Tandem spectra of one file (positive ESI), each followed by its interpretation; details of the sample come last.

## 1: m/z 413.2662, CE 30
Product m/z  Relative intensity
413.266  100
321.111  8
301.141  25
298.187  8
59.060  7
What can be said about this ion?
C24H38NaO4+; most likely C24H38O4 as [M+Na]+. No structure assigned. Class: Benzene and substituted derivatives. This scan alone may not settle the call. It comes off at 15.7 min.
Peak assignments: 413.266 = C24H38NaO4+ (precursor) | 301.141 = C16H22NaO4+
Chance of each structure for C24H38O4 [M+Na]+: Dioctyl Phthalate, CCCCCCCCOC(=O)c1ccccc1C(=O)OCCCCCCCC 29% | Diisooctyl phthalate, CC(C)CCCCCOC(=O)c1ccccc1C(=O)OCCCCCC(C)C 6% | none of these 65%

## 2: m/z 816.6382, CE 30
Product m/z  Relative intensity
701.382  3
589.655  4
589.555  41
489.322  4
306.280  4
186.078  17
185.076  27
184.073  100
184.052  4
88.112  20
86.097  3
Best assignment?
A weak lead: PC 38:2, C46H88NO8P, [M+H]+. What was isolated is the M+2 isotope of that ion. It comes off at 15.7 min.

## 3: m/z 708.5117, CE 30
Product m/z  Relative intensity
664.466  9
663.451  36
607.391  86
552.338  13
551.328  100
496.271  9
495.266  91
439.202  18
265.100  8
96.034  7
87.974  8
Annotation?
Candidate ion formulas, none certain: C44H71NO4P+ (score 0.24, explains 78%). It comes off at 15.7 min.

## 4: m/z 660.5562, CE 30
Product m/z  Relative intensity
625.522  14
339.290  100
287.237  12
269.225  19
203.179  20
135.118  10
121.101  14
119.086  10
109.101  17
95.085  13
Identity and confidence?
Composition C41H74NO5+; not identified further. It comes off at 15.7 min.

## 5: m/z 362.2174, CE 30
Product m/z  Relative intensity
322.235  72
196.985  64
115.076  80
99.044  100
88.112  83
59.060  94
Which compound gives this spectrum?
Best ion formula, uncertain: C17H32NO7+. It comes off at 15.7 min.
Peak assignments: 115.076 = C6H11O2+ | 99.044 = C5H7O2+

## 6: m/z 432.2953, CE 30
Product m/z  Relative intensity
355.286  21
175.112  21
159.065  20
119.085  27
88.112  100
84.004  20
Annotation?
Best ion formula, uncertain: C22H42NO7+. This scan alone may not settle the call. The spectrum may be mixed. It comes off at 15.7 min.
Peak assignments: 175.112 = C12H15O+ | 159.065 = C7H11O4+ | 119.085 = C9H11+ | 88.112 = C5H14N+

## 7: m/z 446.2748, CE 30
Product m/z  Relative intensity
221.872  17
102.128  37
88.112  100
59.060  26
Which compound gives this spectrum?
Best ion formula, uncertain: C22H40NO8+. This scan alone may not settle the call. The spectrum may be mixed. It comes off at 15.7 min.
Peak assignments: 102.128 = C6H16N+ | 88.112 = C5H14N+

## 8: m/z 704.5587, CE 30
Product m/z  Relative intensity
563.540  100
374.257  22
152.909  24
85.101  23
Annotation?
Best ion formula, uncertain: C39H79NO7P+. It comes off at 15.7 min.

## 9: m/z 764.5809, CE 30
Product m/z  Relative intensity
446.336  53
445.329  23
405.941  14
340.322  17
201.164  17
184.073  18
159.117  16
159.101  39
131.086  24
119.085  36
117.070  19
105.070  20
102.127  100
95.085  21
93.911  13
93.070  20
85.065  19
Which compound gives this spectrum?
Best ion formula, uncertain: C48H78NO6+. Class: Glycerolipids. This scan alone may not settle the call. It comes off at 15.7 min.
Peak assignments: 201.164 = C15H21+ | 184.073 = C9H12O4+• | 159.117 = C12H15+ | 159.101 = C8H15O3+ | 131.086 = C10H11+ | 119.085 = C9H11+ | 117.070 = C9H9+ | 105.070 = C8H9+ | 95.085 = C7H11+ | 93.070 = C7H9+ | 85.065 = C5H9O+

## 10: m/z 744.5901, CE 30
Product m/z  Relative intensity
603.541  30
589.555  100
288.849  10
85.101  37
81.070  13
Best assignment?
Candidate ion formulas, none certain: C42H83NO7P+ (score 0.78, explains 76%). Top candidate: [M+H]+ of C42H82NO7P. Assuming C42H83NO7P+: main product ions: 589.555 C39H73O3+, 85.101 C6H13+, 81.070 C6H9+. It comes off at 15.7 min.

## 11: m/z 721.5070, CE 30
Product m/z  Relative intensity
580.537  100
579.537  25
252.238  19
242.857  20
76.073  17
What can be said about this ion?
Best ion formula, uncertain: C44H70N2O4P+. This ion alone may not settle the call. It comes off at 15.7 min.

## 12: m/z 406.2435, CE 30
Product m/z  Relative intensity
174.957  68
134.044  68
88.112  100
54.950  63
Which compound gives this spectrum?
Best ion formula, uncertain: C19H36NO8+. This scan alone may not settle the call. It comes off at 15.7 min.
Peak assignments: 134.044 = C4H8NO4+ | 88.112 = C5H14N+

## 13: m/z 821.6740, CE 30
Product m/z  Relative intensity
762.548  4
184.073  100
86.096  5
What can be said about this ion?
C45H94N2O8P+; most likely C45H90NO8P as [M+NH4]+. No structure assigned. Class: Glycerophospholipids. It comes off at 15.7 min.
Peak assignments: 184.073 = C5H15NO4P+ | 86.096 = C5H12N+

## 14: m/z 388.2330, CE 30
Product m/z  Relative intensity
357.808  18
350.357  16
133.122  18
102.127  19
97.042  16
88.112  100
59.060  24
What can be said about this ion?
Best ion formula, uncertain: C19H34NO7+. This ion alone may not settle the call. The spectrum may be mixed. It comes off at 15.7 min.
Peak assignments: 133.122 = C7H17O2+ | 102.127 = C6H16N+ | 88.112 = C5H14N+

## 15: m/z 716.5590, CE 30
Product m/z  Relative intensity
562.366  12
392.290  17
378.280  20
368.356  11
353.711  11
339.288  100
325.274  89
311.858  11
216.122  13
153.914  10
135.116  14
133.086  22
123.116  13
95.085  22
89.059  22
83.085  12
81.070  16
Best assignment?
Composition C40H79NO7P+; not identified further. Class: Glycerophospholipids. This scan alone may not settle the call. It comes off at 15.7 min.
Peak assignments: 392.290 = C24H40O4+• | 339.288 = C21H39O3+ | 325.274 = C20H37O3+ | 216.122 = C10H18NO4+ | 135.116 = C10H15+ | 123.116 = C9H15+ | 95.085 = C7H11+ | 83.085 = C6H11+ | 81.070 = C6H9+

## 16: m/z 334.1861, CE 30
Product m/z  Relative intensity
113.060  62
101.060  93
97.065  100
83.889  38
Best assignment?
Best ion formula, uncertain: C15H28NO7+. This scan alone may not settle the call. It comes off at 15.7 min.
Peak assignments: 113.060 = C6H9O2+ | 101.060 = C5H9O2+ | 97.065 = C6H9O+

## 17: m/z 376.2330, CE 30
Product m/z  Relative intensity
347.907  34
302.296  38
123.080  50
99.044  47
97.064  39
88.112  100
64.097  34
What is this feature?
Best ion formula, uncertain: C18H34NO7+. This scan alone may not settle the call. It comes off at 15.7 min.
Peak assignments: 123.080 = C8H11O+ | 99.044 = C5H7O2+ | 97.064 = C6H9O+ | 88.112 = C5H14N+

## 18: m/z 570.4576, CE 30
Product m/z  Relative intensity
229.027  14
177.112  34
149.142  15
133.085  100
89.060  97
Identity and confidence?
C29H64NO9+; most likely C29H60O9 as [M+NH4]+. No structure assigned. Class: Organooxygen compounds. This scan alone may not settle the call. It comes off at 15.7 min.
Peak assignments: 177.112 = C8H17O4+ | 133.085 = C6H13O3+ | 89.060 = C4H9O2+
Chance of each structure for C29H60O9 [M+NH4]+: CCCCCCCCCCCCCOCCOCCOCCOCCOCCOCCOCCOCCO 29% | CC(C)CCCCCCCCCCOCCOCCOCCOCCOCCOCCOCCOCCO 4% | CCCCCCCCCCCCOCC(C)OCCOCCOCCOCCOCCOCCOCCO 3% | none of these 64%

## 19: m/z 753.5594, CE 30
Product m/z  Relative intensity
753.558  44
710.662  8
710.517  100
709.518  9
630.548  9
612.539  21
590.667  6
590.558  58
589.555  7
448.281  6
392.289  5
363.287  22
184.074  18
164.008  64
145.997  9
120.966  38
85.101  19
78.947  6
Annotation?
Best ion formula, uncertain: C41H80NNaO7P+. Class: Glycerophospholipids. What was isolated is the M+1 isotope of that ion. It comes off at 15.7 min.

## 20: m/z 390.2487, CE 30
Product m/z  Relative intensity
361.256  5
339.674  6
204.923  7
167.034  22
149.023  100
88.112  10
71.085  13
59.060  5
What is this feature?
Best ion formula, uncertain: C19H36NO7+. This ion alone may not settle the call. It comes off at 15.7 min.
Peak assignments: 167.034 = C8H7O4+ | 149.023 = C8H5O3+ | 88.112 = C5H14N+ | 71.085 = C5H11+

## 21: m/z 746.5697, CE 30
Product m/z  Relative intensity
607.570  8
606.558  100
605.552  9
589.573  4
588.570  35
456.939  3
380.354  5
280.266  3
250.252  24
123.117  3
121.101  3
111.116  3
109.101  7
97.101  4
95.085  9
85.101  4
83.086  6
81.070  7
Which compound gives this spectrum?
Likely the lipid PE 36:1 (C41H80NO8P, [M+H]+). It comes off at 15.7 min.
Peak assignments: 606.558 = C35H77NO4P+ | 588.570 = C39H74NO2+ | 250.252 = C17H32N+ | 109.101 = C8H13+ | 95.085 = C7H11+ | 85.101 = C6H13+ | 83.086 = C6H11+ | 81.070 = C6H9+

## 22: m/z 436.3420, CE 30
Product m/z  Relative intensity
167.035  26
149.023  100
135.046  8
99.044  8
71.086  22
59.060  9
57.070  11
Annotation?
C26H46NO4+; most likely C26H42O4 as [M+NH4]+. No structure assigned. Class: Benzene and substituted derivatives. It comes off at 15.7 min.
Peak assignments: 167.035 = C8H7O4+ | 149.023 = C8H5O3+ | 99.044 = C5H7O2+ | 71.086 = C5H11+ | 57.070 = C4H9+
Chance of each structure for C26H42O4 [M+NH4]+: Dinonyl phthalate, CCCCCCCCCOC(=O)c1ccccc1C(=O)OCCCCCCCCC 11% | Octyl decyl phthalate, CCCCCCCCCCOC(=O)c1ccccc1C(=O)OCCCCCCCC 5% | 1-O-heptyl 2-O-undecyl benzene-1,2-dicarboxylate, CCCCCCCCCCCOC(=O)c1ccccc1C(=O)OCCCCCCC 4% | bis(2-ethylheptyl) benzene-1,2-dicarboxylate, CCCCCC(CC)COC(=O)c1ccccc1C(=O)OCC(CC)CCCCC 3% | none of these 77%

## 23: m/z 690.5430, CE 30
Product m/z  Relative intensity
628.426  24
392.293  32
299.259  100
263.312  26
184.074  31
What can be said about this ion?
Composition C38H77NO7P+; not identified further. It comes off at 15.7 min.

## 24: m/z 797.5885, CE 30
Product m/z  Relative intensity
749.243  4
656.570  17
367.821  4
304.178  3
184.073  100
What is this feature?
Composition C45H83NO8P+; not identified further. Class: Glycerophospholipids. What was isolated is the M+1 isotope of that ion. It comes off at 15.7 min.

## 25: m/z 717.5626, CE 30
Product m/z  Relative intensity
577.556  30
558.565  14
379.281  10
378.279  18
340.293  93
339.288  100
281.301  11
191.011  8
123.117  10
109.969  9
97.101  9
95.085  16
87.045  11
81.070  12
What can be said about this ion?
Composition C40H79NO7P+; not identified further. What was isolated is the M+1 isotope of that ion. The spectrum may be mixed. It comes off at 15.8 min.

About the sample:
MS platform: Thermo Orbitrap ID-X Tribrid
Sample: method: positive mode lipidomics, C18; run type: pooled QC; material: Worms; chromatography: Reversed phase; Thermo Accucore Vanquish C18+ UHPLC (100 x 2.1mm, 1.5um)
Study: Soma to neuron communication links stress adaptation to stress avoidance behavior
